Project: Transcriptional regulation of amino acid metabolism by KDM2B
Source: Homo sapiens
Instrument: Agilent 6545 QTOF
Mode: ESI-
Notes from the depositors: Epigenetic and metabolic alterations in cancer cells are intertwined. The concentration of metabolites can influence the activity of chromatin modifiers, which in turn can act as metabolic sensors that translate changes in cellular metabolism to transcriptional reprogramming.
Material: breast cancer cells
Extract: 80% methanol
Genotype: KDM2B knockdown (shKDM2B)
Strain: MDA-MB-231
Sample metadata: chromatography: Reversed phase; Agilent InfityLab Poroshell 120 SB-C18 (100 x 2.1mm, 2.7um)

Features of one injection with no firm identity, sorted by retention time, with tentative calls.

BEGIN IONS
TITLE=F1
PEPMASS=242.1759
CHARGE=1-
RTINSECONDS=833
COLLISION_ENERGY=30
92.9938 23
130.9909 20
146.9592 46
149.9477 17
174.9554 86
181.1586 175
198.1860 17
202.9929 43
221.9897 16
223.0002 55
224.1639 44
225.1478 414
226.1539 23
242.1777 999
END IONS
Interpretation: Neutral losses: NH3 to 225.1478, H2O to 224.1639. Formula candidates: C13H24NO3-, score 0.93. Top candidate: [M-H]- of C13H25NO3. If C13H24NO3-: fragment formulas: 225.1478 C13H21O3-, 224.1639 C13H22NO2-, 181.1586 C12H21O-.

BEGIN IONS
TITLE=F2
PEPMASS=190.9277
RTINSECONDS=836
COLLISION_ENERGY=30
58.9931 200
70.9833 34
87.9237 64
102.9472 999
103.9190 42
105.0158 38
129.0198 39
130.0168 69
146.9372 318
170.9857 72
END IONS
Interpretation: Likely inorganic or metal-containing ion. Estimated probability 0.80.

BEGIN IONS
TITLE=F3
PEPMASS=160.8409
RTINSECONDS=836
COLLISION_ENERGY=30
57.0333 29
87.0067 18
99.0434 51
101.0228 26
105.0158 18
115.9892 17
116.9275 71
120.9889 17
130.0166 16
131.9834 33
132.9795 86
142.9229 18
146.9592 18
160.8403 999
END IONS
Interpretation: Likely inorganic or metal-containing ion. This scan alone may not settle the call. Estimated probability 0.78.

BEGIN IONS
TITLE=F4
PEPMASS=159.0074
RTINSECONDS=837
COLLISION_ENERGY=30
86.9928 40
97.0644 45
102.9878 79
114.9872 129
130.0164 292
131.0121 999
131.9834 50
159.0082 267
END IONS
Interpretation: Likely formula C9H4O3 ([M-H]-, ion C9H3O3-). Estimated probability 0.84.

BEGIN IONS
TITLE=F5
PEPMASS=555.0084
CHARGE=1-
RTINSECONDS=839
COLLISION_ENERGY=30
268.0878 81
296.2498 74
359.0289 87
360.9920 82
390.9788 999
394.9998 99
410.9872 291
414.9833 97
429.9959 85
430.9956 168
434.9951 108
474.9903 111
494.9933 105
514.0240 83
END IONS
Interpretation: Likely inorganic or metal-containing ion. This scan alone may not settle the call. Estimated probability 0.78.

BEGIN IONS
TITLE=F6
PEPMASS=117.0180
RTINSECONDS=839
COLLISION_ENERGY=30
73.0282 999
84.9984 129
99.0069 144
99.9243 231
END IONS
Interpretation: Likely inorganic or metal-containing ion. This scan alone may not settle the call. Estimated probability 0.78.

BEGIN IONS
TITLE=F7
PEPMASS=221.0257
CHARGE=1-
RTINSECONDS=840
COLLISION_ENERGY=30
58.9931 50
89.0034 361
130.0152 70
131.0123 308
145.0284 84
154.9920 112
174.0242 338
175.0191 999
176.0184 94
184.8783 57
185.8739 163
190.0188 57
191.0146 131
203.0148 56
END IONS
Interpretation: Neutral losses: CH2O to 191.0146, CH2O2 to 175.0191.

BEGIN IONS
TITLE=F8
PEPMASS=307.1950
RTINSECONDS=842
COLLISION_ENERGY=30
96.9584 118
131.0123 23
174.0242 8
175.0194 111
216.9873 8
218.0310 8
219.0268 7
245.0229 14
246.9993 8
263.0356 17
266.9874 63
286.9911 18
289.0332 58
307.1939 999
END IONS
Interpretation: Likely formula C15H32O4S ([M-H]-, ion C15H31O4S-).

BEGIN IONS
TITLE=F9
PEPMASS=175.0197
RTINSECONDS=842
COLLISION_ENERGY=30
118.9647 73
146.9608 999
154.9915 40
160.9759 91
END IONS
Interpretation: Likely inorganic or metal-containing ion. Estimated probability 0.80.

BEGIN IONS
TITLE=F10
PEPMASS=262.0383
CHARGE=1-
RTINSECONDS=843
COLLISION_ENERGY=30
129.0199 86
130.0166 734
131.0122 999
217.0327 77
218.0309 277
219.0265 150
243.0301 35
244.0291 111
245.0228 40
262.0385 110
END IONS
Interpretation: Likely metal adduct ion. Estimated probability 0.60.

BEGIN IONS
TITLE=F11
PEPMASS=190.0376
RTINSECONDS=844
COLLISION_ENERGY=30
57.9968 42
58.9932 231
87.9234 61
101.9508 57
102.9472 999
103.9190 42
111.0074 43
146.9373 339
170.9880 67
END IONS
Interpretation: Likely inorganic or metal-containing ion. Estimated probability 0.80.

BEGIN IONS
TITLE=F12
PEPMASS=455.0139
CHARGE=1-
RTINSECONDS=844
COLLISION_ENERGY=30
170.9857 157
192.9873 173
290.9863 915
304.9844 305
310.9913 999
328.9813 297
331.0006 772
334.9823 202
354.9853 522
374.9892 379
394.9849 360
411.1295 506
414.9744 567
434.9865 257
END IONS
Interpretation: Formula candidates: C18H16ClN2O6S2-, score 0.40.

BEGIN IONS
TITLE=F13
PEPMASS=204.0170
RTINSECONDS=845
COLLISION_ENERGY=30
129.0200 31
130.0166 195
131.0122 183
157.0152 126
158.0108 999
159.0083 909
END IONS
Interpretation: Neutral losses: CH2O2 to 158.0108, C2H2O3 to 130.0166. Formula candidates: C5H7N3O4P-, score 0.24.

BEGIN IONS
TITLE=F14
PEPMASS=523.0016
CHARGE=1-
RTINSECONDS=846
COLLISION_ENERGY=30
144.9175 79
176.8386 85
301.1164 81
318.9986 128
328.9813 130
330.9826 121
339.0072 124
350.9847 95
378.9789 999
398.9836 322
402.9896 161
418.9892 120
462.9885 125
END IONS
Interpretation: Likely inorganic or metal-containing ion. Estimated probability 0.80.

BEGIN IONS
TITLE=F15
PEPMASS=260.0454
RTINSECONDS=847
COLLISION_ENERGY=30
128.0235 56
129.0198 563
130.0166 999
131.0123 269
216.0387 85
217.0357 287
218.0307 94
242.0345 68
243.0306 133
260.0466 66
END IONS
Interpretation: Unknown.
